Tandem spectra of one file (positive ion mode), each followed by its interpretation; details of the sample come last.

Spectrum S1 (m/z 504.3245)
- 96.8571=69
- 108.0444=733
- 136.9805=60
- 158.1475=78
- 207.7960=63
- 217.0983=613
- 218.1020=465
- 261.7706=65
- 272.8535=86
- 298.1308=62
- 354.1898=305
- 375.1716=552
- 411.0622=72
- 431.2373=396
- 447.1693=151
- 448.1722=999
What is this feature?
Tentative composition C29H47NO4P+. It comes off at 596 s.

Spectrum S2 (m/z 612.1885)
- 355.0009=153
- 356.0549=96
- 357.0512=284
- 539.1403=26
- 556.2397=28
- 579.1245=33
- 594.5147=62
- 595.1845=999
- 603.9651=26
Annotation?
Reads as siloxane background ion. A better scan would help confirm this. It comes off at 589 s.

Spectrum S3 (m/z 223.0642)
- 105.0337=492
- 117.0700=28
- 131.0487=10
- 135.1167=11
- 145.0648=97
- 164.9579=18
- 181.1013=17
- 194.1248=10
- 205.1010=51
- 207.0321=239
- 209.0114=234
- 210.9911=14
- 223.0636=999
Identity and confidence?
Reads as siloxane background ion. A better scan would help confirm this. It comes off at 583 s.

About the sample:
Source: Homo sapiens
Mass spectrometer: LTQ Orbitrap Velos
Study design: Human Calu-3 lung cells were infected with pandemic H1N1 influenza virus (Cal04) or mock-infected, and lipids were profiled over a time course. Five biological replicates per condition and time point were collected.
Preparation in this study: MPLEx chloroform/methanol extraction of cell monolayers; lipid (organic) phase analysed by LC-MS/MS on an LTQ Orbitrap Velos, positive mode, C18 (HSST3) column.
Sample: material: cultured lung cells, lipid extract; extract: MPLEx chloroform/methanol, organic phase (lipids); method: lipidomics LC-MS/MS, positive mode, C18 column, LTQ Orbitrap Velos; time: 12 h; strain: Calu-3; treatment: mock infection
Title: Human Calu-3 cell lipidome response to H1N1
Keywords: omics, lipidomics, H7N9
